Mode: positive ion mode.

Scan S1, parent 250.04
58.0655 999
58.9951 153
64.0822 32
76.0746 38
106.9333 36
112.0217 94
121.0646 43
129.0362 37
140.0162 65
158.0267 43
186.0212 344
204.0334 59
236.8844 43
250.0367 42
Fragments with one fitting formula: 58.0655 C3H8N+. No confident formula. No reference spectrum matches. tR 14.4 min.

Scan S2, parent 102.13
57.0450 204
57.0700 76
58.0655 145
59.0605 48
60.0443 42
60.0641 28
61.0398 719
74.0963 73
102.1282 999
Fragments with one fitting formula: 58.0655 C3H8N+. No confident formula. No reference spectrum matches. tR 14.4 min.

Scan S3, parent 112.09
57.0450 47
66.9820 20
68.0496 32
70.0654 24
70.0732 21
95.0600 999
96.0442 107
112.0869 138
No confident formula. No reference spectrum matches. tR 14.4 min.

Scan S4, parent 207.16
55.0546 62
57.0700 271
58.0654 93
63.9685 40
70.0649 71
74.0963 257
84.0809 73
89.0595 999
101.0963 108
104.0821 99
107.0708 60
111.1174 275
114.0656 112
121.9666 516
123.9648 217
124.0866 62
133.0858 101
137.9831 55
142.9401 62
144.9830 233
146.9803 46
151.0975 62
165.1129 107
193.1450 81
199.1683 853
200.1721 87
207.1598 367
Fragments with one fitting formula: 151.0975 C7H11N4+, 133.0858 C6H13O3+, 124.0866 C6H10N3+, 107.0708 C4H11O3+, 101.0963 C6H13O+, 89.0595 C4H9O2+, 84.0809 C5H10N+, 74.0963 C4H12N+, 70.0649 C4H8N+, 58.0654 C3H8N+, 57.0700 C4H9+. Often a marker: 89.0595 (polyethylene glycol unit); isomers are possible. No confident formula. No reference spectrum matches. tR 14.4 min.

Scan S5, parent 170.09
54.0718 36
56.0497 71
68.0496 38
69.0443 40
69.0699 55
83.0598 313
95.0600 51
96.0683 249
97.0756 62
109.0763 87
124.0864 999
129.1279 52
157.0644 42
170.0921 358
Fragments with one fitting formula: 124.0864 C6H10N3+, 97.0756 C5H9N2+, 56.0497 C3H6N+. No confident formula. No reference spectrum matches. tR 14.4 min.

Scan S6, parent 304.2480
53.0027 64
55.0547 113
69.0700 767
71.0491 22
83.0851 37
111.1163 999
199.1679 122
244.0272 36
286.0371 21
Fragments with one fitting formula: 69.0700 C5H9+, 55.0547 C4H7+. No confident formula. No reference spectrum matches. tR 14.5 min.

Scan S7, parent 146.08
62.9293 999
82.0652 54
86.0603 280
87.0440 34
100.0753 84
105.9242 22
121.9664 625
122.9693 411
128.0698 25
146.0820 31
Fragments with one fitting formula: 100.0753 C5H10NO+, 86.0603 C4H8NO+, 82.0652 C5H8N+. No confident formula. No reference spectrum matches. tR 14.5 min.

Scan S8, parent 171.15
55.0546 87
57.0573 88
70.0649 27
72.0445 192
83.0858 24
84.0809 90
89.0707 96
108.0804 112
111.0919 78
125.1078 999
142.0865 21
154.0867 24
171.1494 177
Fragments with one fitting formula: 125.1078 C7H13N2+, 111.0919 C6H11N2+, 89.0707 C3H9N2O+, 84.0809 C5H10N+, 72.0445 C3H6NO+, 55.0546 C4H7+. No confident formula. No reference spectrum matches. tR 14.5 min.

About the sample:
Sample origin: Homo sapiens
Mass spectrometer: Q Exactive
Preparation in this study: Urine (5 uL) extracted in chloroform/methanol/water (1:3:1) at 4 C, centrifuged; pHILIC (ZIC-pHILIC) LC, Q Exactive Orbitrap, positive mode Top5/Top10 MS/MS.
Material: urine
Smoking: ExSmoker
Extract: chloroform/methanol/water (1:3:1)
Method: pHILIC, Q Exactive, positive mode MS/MS
Clinical group: resistant hypertension patients
Study: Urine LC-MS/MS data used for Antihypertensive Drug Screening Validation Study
